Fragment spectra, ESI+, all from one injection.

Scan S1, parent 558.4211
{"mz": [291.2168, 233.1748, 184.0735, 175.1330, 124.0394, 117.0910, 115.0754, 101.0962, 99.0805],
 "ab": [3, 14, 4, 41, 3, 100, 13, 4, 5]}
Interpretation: Tentatively PPG (9), CC(O)COC(C)COC(C)COC(C)COC(C)COC(C)COC(C)COC(C)COC(C)CO (C27H56O10, [M+NH4]+). It comes off at 516 s.
Peak formulas, by exact mass: 99.0805 C6H11O+; 101.0962 C6H13O+; 115.0754 C6H11O2+; 117.0910 C6H13O2+; 175.1330 C9H19O3+; 233.1748 C12H25O4+
Structure candidates for C27H56O10 [M+NH4]+, most likely first: PPG (9), CC(O)COC(C)COC(C)COC(C)COC(C)COC(C)COC(C)COC(C)COC(C)CO: 66%; none of these: 34%

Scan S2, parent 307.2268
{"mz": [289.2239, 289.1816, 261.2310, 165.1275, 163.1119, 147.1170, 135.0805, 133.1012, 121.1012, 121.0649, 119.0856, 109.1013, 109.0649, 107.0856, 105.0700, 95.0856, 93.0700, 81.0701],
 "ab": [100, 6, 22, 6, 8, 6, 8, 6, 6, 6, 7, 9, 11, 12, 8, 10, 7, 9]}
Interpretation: Ion formula C19H31O3+; adduct and structure open. Some main peaks are unassigned, so the spectrum may be mixed. It comes off at 541 s.

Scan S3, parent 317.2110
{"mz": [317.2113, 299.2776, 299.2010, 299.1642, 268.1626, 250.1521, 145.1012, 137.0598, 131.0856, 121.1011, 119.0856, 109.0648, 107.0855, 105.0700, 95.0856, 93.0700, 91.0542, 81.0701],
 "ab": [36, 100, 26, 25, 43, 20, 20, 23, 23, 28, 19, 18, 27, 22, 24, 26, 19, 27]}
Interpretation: C20H29O3+; most likely C20H28O3 as [M+H]+. No structure assigned. It comes off at 561 s.
Peak formulas, by exact mass: 81.0701 C6H9+; 91.0542 C7H7+; 93.0700 C7H9+; 95.0856 C7H11+; 105.0700 C8H9+; 107.0855 C8H11+; 109.0648 C7H9O+; 119.0856 C9H11+; 131.0856 C10H11+; 137.0598 C8H9O2+; 145.1012 C11H13+; 299.2010 C20H27O2+ (loss of H2O); 317.2113 C20H29O3+ (precursor)
Structure candidates for C20H28O3 [M+H]+, most likely first: hydroxyretinoate, CC(C=CC1=C(C)C(O)CCC1(C)C)=CC=CC(C)=CC(=O)O: 39%; CCC=CC=COC=CC=CCC=CCC=CCCCC(=O)O: 5%; CCC=CCC=CC=CC=CC1OC(=O)CCCC=CCC1O: 4%; CC=CC1CC2OC2C1C=CCC=CCC=CCCCC(=O)O: 3%; none of these: 49%

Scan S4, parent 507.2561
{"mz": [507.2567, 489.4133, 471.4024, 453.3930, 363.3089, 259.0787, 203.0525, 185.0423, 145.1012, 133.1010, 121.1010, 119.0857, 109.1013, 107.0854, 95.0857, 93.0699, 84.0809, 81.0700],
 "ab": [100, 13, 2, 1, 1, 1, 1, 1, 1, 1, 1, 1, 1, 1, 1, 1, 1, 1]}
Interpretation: Ion formula C25H40NaO9+; adduct and structure open. This ion alone may not settle the call. It comes off at 557 s.

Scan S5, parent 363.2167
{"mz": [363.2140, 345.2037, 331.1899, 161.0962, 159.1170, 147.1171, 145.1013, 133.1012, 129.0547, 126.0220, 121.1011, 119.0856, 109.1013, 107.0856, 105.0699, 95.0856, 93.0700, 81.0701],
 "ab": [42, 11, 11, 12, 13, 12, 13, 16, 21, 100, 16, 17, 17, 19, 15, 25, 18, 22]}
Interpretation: Ion formula C21H31O5+; adduct and structure open. It comes off at 554 s.
Peak formulas, by exact mass: 81.0701 C6H9+; 93.0700 C7H9+; 95.0856 C7H11+; 105.0699 C8H9+; 107.0856 C8H11+; 109.1013 C8H13+; 119.0856 C9H11+; 129.0547 C6H9O3+; 133.1012 C10H13+; 145.1013 C11H13+; 147.1171 C11H15+; 159.1170 C12H15+; 161.0962 C11H13O+; 331.1899 C20H27O4+ (loss of CH4O); 363.2140 C21H31O5+ (precursor)

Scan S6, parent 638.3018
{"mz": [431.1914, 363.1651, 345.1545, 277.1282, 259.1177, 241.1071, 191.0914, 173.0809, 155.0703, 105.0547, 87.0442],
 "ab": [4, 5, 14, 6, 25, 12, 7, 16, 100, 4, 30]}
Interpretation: [M+NH4]+ of C28H44O15, probably CC(O)CC(=O)OC(C)CC(=O)OC(C)CC(=O)OC(C)CC(=O)OC(C)CC(=O)OC(C)CC(=O)OC(C)CC(=O)O. Likely class: Carboxylic acids and derivatives. It comes off at 536 s.
Peak formulas, by exact mass: 87.0442 C4H7O2+; 105.0547 C4H9O3+; 155.0703 C8H11O3+; 173.0809 C8H13O4+; 191.0914 C8H15O5+; 241.1071 C12H17O5+; 259.1177 C12H19O6+; 277.1282 C12H21O7+; 345.1545 C16H25O8+; 363.1651 C16H27O9+
Structure candidates for C28H44O15 [M+NH4]+, most likely first: CC(O)CC(=O)OC(C)CC(=O)OC(C)CC(=O)OC(C)CC(=O)OC(C)CC(=O)OC(C)CC(=O)OC(C)CC(=O)O: 75%; none of these: 25%

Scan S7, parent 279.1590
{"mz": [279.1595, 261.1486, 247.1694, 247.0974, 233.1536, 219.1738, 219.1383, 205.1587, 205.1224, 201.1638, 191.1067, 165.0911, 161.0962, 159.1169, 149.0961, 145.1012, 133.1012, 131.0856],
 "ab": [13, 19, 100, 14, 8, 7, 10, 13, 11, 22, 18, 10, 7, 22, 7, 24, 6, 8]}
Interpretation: Ion formula C16H23O4+; adduct and structure open. It comes off at 560 s.
Peak formulas, by exact mass: 131.0856 C10H11+; 133.1012 C10H13+; 145.1012 C11H13+; 149.0961 C10H13O+; 159.1169 C12H15+; 161.0962 C11H13O+; 165.0911 C10H13O2+; 191.1067 C12H15O2+ (loss of C4H8O2); 201.1638 C15H21+ (loss of CH2O4); 205.1224 C13H17O2+ (loss of C3H6O2); 205.1587 C14H21O+ (loss of C2H2O3); 219.1383 C14H19O2+ (loss of C2H4O2); 233.1536 C15H21O2+ (loss of CH2O2); 261.1486 C16H21O3+ (loss of H2O); 279.1595 C16H23O4+ (precursor)

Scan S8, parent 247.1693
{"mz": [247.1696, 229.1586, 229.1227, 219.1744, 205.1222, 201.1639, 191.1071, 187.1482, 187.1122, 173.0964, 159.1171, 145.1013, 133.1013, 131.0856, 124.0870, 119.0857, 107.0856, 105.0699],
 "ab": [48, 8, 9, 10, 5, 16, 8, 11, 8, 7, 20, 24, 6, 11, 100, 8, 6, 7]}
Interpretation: Ion formula C16H23O2+; adduct and structure open. A better scan would help confirm this. It comes off at 559 s.

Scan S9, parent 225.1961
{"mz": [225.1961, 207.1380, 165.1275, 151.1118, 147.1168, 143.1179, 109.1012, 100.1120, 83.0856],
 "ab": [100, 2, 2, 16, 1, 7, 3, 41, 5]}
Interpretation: [M+H]+ of C13H24N2O, probably Dicyclohexylurea, O=C(NC1CCCCC1)NC1CCCCC1. Likely class: Organic carbonic acids and derivatives. It comes off at 515 s.
Peak formulas, by exact mass: 83.0856 C6H11+ (*C1CCCCC1); 100.1120 C6H14N+ (*NC1CCCCC1); 109.1012 C8H13+; 143.1179 C7H15N2O+ (*NC(=O)NC1CCCCC1); 151.1118 C10H15O+ (loss of C3H10N2); 165.1275 C11H17O+ (loss of C2H8N2); 225.1961 C13H25N2O+ (precursor)
Structure candidates for C13H24N2O [M+H]+, most likely first: Dicyclohexylurea, O=C(NC1CCCCC1)NC1CCCCC1: 71%; none of these: 29%

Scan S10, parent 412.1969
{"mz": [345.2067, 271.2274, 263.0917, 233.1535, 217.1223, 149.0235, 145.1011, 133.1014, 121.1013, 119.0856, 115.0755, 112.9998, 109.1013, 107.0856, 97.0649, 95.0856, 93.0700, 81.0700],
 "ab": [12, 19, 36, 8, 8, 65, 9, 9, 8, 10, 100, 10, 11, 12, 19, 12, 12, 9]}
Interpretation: Tentative formulas, best first: C20H30NO8+ (86% of fragment height). If right, neutral C20H26O8, [M+NH4]+. Under C20H30NO8+: main product ions: 263.0917 C14H15O5+, 233.1535 C15H21O2+, 217.1223 C14H17O2+, 149.0235 C8H5O3+, 145.1011 C11H13+, 133.1014 C10H13+, 119.0856 C9H11+, 115.0755 C6H11O2+, 109.1013 C8H13+, 107.0856 C8H11+, 97.0649 C6H9O+, 95.0856 C7H11+, 93.0700 C7H9+, 81.0700 C6H9+. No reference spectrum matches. It comes off at 551 s.

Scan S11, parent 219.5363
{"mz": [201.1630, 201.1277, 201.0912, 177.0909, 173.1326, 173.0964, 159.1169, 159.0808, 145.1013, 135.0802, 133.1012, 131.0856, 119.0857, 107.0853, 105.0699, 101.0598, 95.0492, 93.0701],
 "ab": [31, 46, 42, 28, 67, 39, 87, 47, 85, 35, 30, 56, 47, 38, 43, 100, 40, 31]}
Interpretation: No formula scored well. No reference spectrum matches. It comes off at 523 s.

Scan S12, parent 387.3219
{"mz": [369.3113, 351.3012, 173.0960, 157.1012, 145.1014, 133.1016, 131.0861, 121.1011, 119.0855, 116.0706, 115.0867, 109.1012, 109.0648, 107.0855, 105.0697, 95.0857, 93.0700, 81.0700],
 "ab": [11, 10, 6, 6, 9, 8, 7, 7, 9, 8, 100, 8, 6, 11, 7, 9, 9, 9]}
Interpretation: Tentatively 3-hydroxyhexadecanoyl ornithine, CCCCCCCCCCCCCC(O)CC(=O)NC(CCCN)C(=O)O or a related isomer (C21H42N2O4, [M+H]+). It comes off at 562 s.
Peak formulas, by exact mass: 81.0700 C6H9+; 93.0700 C7H9+; 95.0857 C7H11+; 105.0697 C8H9+; 107.0855 C8H11+; 109.0648 C7H9O+; 109.1012 C8H13+; 115.0867 C5H11N2O+; 116.0706 C5H10NO2+; 119.0855 C9H11+; 131.0861 C10H11+; 133.1016 C10H13+; 145.1014 C11H13+; 157.1012 C12H13+; 173.0960 C12H13O+; 351.3012 C21H39N2O2+ (loss of 2 H2O); 369.3113 C21H41N2O3+ (loss of H2O)

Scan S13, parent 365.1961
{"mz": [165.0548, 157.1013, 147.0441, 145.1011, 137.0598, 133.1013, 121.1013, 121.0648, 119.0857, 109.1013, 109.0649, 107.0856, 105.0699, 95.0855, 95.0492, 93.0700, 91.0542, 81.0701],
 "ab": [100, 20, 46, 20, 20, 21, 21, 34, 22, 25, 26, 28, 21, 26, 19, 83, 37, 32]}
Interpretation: Best ion formula, uncertain: C20H29O6+. It comes off at 542 s.
Peak formulas, by exact mass: 81.0701 C6H9+; 91.0542 C7H7+; 93.0700 C7H9+; 95.0492 C6H7O+; 95.0855 C7H11+; 105.0699 C8H9+; 107.0856 C8H11+; 109.0649 C7H9O+; 109.1013 C8H13+; 119.0857 C9H11+; 121.0648 C8H9O+; 133.1013 C10H13+; 137.0598 C8H9O2+; 145.1011 C11H13+; 147.0441 C9H7O2+; 157.1013 C12H13+; 165.0548 C9H9O3+

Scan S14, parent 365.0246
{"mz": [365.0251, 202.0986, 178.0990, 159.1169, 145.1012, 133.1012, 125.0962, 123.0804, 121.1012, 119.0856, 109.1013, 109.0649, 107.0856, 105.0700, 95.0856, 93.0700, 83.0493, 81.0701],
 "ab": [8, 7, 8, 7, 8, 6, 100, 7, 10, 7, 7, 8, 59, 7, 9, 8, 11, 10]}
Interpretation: Small ions: 159.1169 C12H15+, 145.1012 C11H13+, 133.1012 C10H13+, 125.0962 C8H13O+, 123.0804 C8H11O+, 119.0856 C9H11+, 109.1013 C8H13+, 109.0649 C7H9O+, 107.0856 C8H11+, 105.0700 C8H9+, 95.0856 C7H11+, 93.0700 C7H9+, 83.0493 C5H7O+, 81.0701 C6H9+. Tentative formulas, best first: C14H14BrN4O3+ (96% of fragment height); C17H14ClO5S+ (96% of fragment height). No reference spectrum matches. It comes off at 513 s.

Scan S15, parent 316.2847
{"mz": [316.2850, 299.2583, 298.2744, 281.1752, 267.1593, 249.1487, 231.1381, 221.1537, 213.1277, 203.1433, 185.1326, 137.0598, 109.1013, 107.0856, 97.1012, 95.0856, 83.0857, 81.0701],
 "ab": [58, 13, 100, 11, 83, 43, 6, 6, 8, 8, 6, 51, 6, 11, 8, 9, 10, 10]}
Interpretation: Best ion formula, uncertain: C18H38NO3+. It comes off at 560 s.

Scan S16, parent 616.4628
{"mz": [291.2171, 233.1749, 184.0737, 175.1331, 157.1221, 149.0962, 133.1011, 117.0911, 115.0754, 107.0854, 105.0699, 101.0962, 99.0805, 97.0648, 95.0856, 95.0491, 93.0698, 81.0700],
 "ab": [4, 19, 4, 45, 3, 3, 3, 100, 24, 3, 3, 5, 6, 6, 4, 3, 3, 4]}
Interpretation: Tentatively PPG (10), CC(O)COC(C)COC(C)COC(C)COC(C)COC(C)COC(C)COC(C)COC(C)COC(C)CO (C30H62O11, [M+NH4]+). It comes off at 559 s.
Peak formulas, by exact mass: 81.0700 C6H9+; 97.0648 C6H9O+; 99.0805 C6H11O+; 101.0962 C6H13O+; 115.0754 C6H11O2+; 117.0911 C6H13O2+; 175.1331 C9H19O3+; 233.1749 C12H25O4+; 291.2171 C15H31O5+
Structure candidates for C30H62O11 [M+NH4]+, most likely first: PPG (10), CC(O)COC(C)COC(C)COC(C)COC(C)COC(C)COC(C)COC(C)COC(C)COC(C)CO: 67%; CC(O)COC(C)COC(C)COC(C)COC(C)COCC(C)OCC(C)OCC(C)OCC(C)OCC(C)O: 7%; none of these: 26%

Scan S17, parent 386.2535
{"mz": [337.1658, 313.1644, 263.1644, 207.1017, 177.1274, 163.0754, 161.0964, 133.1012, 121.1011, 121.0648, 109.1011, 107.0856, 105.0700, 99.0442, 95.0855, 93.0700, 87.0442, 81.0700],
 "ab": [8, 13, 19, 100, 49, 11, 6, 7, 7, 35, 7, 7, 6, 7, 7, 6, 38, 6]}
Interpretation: [M+NH4]+ of C20H32O6, probably Cc1cc(CCC(=O)OCCOCCOCCO)cc(C(C)(C)C)c1O. Likely class: Benzene and substituted derivatives. It comes off at 541 s.
Peak formulas, by exact mass: 81.0700 C6H9+; 87.0442 C4H7O2+; 93.0700 C7H9+; 95.0855 C7H11+; 99.0442 C5H7O2+; 105.0700 C8H9+; 107.0856 C8H11+; 109.1011 C8H13+; 121.0648 C8H9O+; 133.1012 C10H13+; 161.0964 C11H13O+; 163.0754 C10H11O2+; 177.1274 C12H17O+ (*Cc1cc(C)c(O)c(C(C)(C)C)c1); 207.1017 C12H15O3+; 313.1644 C16H25O6+ (*c1cc(CCC(=O)OCCOCCOCCO)cc(C)c1O)
Structure candidates for C20H32O6 [M+NH4]+, most likely first: Cc1cc(CCC(=O)OCCOCCOCCO)cc(C(C)(C)C)c1O: 76%; none of these: 24%

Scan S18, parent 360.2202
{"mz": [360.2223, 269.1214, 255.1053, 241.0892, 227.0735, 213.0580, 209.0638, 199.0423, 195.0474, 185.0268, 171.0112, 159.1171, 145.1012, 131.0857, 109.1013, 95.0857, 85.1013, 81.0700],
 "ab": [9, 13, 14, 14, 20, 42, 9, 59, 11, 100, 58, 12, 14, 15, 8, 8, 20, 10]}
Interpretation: C18H34NO4S+; most likely C18H30O4S as [M+NH4]+. No structure assigned. It comes off at 538 s.
Peak formulas, by exact mass: 81.0700 C6H9+; 85.1013 C6H13+; 95.0857 C7H11+; 109.1013 C8H13+; 131.0857 C10H11+; 145.1012 C11H13+; 159.1171 C12H15+; 171.0112 C7H7O3S+; 185.0268 C8H9O3S+; 195.0474 C10H11O2S+; 360.2223 C18H34NO4S+ (precursor)

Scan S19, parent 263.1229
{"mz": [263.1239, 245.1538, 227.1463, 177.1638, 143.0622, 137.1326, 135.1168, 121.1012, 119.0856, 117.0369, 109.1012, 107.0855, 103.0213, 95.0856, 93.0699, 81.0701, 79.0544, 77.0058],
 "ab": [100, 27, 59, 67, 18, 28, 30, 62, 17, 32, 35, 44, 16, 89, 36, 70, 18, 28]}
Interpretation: Best ion formula, uncertain: C13H24ClOS+. It comes off at 533 s.
Peak formulas, by exact mass: 77.0058 C2H5OS+; 79.0544 C6H7+; 81.0701 C6H9+; 93.0699 C7H9+; 95.0856 C7H11+; 103.0213 C4H7OS+; 107.0855 C8H11+; 109.1012 C8H13+; 117.0369 C5H9OS+; 119.0856 C9H11+; 135.1168 C10H15+; 137.1326 C10H17+; 143.0622 C8H12Cl+; 177.1638 C13H21+ (loss of H3ClOS); 227.1463 C13H23OS+ (loss of HCl); 263.1239 C13H24ClOS+ (precursor)

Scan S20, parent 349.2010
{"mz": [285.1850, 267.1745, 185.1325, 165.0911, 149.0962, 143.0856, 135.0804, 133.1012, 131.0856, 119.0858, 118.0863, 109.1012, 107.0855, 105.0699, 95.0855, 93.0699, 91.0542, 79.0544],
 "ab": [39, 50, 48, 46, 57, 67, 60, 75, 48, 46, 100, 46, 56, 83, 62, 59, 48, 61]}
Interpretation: C20H29O5+; most likely C20H28O5 as [M+H]+. No structure assigned. It comes off at 554 s.
Peak formulas, by exact mass: 79.0544 C6H7+; 91.0542 C7H7+; 93.0699 C7H9+; 95.0855 C7H11+; 105.0699 C8H9+; 107.0855 C8H11+; 109.1012 C8H13+; 119.0858 C9H11+; 131.0856 C10H11+; 133.1012 C10H13+; 135.0804 C9H11O+; 143.0856 C11H11+; 149.0962 C10H13O+; 165.0911 C10H13O2+; 185.1325 C14H17+; 267.1745 C19H23O+ (loss of CH6O4); 285.1850 C19H25O2+ (loss of CH2O2 + H2O)

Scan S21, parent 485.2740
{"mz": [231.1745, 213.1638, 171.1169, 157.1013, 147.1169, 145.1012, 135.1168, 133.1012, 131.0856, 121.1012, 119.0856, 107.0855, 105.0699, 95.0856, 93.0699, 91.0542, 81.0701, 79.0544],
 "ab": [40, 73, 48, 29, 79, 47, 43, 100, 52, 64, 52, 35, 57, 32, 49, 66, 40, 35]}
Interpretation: Tentatively the lipid MGMG 16:4 (C25H40O9, [M+H]+). It comes off at 558 s.
Peak formulas, by exact mass: 79.0544 C6H7+; 81.0701 C6H9+; 91.0542 C7H7+; 93.0699 C7H9+; 95.0856 C7H11+; 105.0699 C8H9+; 107.0855 C8H11+; 119.0856 C9H11+; 131.0856 C10H11+; 133.1012 C10H13+; 135.1168 C10H15+; 145.1012 C11H13+; 147.1169 C11H15+; 157.1013 C12H13+; 171.1169 C13H15+; 213.1638 C16H21+; 231.1745 C16H23O+

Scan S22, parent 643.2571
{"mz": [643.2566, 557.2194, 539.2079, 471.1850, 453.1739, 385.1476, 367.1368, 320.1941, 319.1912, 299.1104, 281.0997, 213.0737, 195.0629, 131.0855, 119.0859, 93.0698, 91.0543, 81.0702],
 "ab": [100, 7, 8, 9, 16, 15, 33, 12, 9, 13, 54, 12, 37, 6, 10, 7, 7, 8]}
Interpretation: Tentatively CC(O)CC(=O)OC(C)CC(=O)OC(C)CC(=O)OC(C)CC(=O)OC(C)CC(=O)OC(C)CC(=O)OC(C)CC(=O)O (C28H44O15, [M+Na]+). It comes off at 537 s.
Peak formulas, by exact mass: 81.0702 C6H9+; 91.0543 C7H7+; 93.0698 C7H9+; 119.0859 C9H11+; 131.0855 C10H11+; 195.0629 C8H12NaO4+; 213.0737 C8H14NaO5+; 281.0997 C12H18NaO6+; 299.1104 C12H20NaO7+; 319.1912 C19H27O4+; 367.1368 C16H24NaO8+; 385.1476 C16H26NaO9+; 453.1739 C20H30NaO10+; 557.2194 C24H38NaO13+ (loss of C4H6O2); 643.2566 C28H44NaO15+ (precursor)
Structure candidates for C28H44O15 [M+Na]+, most likely first: CC(O)CC(=O)OC(C)CC(=O)OC(C)CC(=O)OC(C)CC(=O)OC(C)CC(=O)OC(C)CC(=O)OC(C)CC(=O)O: 52%; none of these: 48%

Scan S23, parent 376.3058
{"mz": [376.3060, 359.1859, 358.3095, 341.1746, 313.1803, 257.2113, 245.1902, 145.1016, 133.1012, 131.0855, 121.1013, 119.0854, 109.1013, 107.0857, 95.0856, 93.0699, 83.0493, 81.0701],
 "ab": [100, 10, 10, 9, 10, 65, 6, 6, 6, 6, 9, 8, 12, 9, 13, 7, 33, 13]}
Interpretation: Best ion formula, uncertain: C20H42NO5+. A better scan would help confirm this. It comes off at 536 s.
Peak formulas, by exact mass: 81.0701 C6H9+; 83.0493 C5H7O+; 93.0699 C7H9+; 95.0856 C7H11+; 107.0857 C8H11+; 109.1013 C8H13+; 119.0854 C9H11+; 131.0855 C10H11+; 133.1012 C10H13+; 145.1016 C11H13+; 245.1902 C17H25O+; 257.2113 C15H29O3+; 376.3060 C20H42NO5+ (precursor)

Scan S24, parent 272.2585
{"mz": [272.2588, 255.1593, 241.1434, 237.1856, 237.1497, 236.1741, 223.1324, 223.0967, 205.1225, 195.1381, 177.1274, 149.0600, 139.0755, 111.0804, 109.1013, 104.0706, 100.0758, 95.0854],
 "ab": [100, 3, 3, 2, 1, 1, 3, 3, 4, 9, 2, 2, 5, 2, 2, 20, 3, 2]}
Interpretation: C16H34NO2+; most likely C16H33NO2 as [M+H]+. No structure assigned. It comes off at 550 s.

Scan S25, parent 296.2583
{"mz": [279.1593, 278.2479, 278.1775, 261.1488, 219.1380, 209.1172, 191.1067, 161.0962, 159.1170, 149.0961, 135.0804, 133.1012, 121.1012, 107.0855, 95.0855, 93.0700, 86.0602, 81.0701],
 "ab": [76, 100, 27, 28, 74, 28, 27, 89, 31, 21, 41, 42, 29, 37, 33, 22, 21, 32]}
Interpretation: Ion formula C18H34NO2+; adduct and structure open. A better scan would help confirm this. It comes off at 559 s.
Peak formulas, by exact mass: 81.0701 C6H9+; 93.0700 C7H9+; 95.0855 C7H11+; 107.0855 C8H11+; 133.1012 C10H13+; 135.0804 C9H11O+; 149.0961 C10H13O+; 159.1170 C12H15+; 161.0962 C11H13O+; 278.2479 C18H32NO+ (loss of H2O)

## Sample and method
Source given for the study: environmental samples
Instrument: Q Exactive
Study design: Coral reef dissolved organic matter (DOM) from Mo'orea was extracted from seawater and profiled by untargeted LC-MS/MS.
Setting: coral reef, Mo'orea
Material: seawater DOM (PPL extract)
Method: Q Exactive LC-MS/MS, PPL extract
Dataset: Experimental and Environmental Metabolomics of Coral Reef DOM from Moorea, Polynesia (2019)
